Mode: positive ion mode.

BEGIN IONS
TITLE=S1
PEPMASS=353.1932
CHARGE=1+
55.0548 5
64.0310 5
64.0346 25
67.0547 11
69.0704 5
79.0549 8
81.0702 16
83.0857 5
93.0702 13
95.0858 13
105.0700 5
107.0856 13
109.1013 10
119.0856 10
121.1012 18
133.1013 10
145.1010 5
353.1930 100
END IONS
Fragments with one fitting formula: 145.1010 C11H13+, 119.0856 C9H11+, 109.1013 C8H13+, 107.0856 C8H11+, 105.0700 C8H9+, 95.0858 C7H11+, 93.0702 C7H9+, 83.0857 C6H11+, 81.0702 C6H9+, 79.0549 C6H7+, 69.0704 C5H9+, 67.0547 C5H7+, 55.0548 C4H7+. No confident formula. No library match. tR 263 s.

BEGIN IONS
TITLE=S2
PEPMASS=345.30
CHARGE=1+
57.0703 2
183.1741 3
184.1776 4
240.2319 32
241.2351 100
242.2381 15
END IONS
Tentative composition C19H39N2O3+. What was isolated is the M+2 isotope of that ion. tR 257 s.

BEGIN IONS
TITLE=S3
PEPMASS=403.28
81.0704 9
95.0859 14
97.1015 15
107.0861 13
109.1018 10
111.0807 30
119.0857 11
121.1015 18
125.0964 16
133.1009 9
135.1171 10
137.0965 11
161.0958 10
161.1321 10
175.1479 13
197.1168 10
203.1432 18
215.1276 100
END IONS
Fragments with one fitting formula: 161.1321 C12H17+, 137.0965 C9H13O+, 125.0964 C8H13O+, 119.0857 C9H11+, 111.0807 C7H11O+, 109.1018 C8H13+, 107.0861 C8H11+, 97.1015 C7H13+, 95.0859 C7H11+, 81.0704 C6H9+. No confident formula. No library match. tR 253 s.

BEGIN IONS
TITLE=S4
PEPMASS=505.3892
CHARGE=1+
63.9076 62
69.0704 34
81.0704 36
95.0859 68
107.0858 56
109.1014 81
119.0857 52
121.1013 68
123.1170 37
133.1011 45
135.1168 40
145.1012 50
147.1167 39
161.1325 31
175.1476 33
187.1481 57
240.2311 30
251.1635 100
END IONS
Fragments with one fitting formula: 161.1325 C12H17+, 145.1012 C11H13+, 119.0857 C9H11+, 109.1014 C8H13+, 107.0858 C8H11+, 95.0859 C7H11+, 81.0704 C6H9+, 69.0704 C5H9+. No confident formula. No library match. tR 253 s.

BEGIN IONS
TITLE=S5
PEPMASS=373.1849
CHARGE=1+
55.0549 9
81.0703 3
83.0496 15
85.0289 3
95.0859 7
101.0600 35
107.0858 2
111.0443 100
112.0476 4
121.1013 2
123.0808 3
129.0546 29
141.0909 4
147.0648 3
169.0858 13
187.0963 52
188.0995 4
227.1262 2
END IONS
The ion at 187.0963 would be the monomer if this is a proton-bound dimer. Fragments with one fitting formula: 111.0443 C6H7O2+, 101.0600 C5H9O2+, 95.0859 C7H11+, 83.0496 C5H7O+, 55.0549 C4H7+. No confident formula. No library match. tR 255 s.

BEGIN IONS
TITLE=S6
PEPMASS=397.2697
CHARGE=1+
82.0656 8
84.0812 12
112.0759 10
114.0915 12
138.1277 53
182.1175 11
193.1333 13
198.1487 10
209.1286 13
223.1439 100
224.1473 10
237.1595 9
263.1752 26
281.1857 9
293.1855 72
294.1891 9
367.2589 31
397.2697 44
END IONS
Fragments with one fitting formula: 138.1277 C9H16N+, 114.0915 C6H12NO+, 112.0759 C6H10NO+, 84.0812 C5H10N+, 82.0656 C5H8N+. No confident formula. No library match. tR 259 s.

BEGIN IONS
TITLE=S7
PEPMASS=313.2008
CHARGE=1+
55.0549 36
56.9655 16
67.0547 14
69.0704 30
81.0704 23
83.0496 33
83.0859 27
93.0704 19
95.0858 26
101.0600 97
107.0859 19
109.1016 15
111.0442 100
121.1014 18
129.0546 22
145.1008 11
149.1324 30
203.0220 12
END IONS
Fragments with one fitting formula: 149.1324 C11H17+, 111.0442 C6H7O2+, 109.1016 C8H13+, 107.0859 C8H11+, 101.0600 C5H9O2+, 95.0858 C7H11+, 93.0704 C7H9+, 83.0859 C6H11+, 83.0496 C5H7O+, 81.0704 C6H9+, 69.0704 C5H9+, 67.0547 C5H7+, 55.0549 C4H7+. No confident formula. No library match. tR 263 s.

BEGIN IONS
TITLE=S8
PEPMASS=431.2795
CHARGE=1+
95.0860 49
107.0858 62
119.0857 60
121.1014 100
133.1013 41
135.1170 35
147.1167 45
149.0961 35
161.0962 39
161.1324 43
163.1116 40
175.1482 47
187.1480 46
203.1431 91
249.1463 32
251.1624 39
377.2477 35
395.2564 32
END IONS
Fragments with one fitting formula: 161.1324 C12H17+, 119.0857 C9H11+, 107.0858 C8H11+, 95.0860 C7H11+. No confident formula. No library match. tR 261 s.

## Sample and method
Sample origin: Euphorbiaceae
Instrument: Q-Exactive Plus
Preparation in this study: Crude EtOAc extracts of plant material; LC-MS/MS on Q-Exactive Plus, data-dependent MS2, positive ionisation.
Method: Q-Exactive Plus, ddMS2, positive mode
Extract: ethyl acetate
Setting: New Caledonia
Material: plant crude extract
Project: New Caledonian Euphorbiaceae part2
Accession: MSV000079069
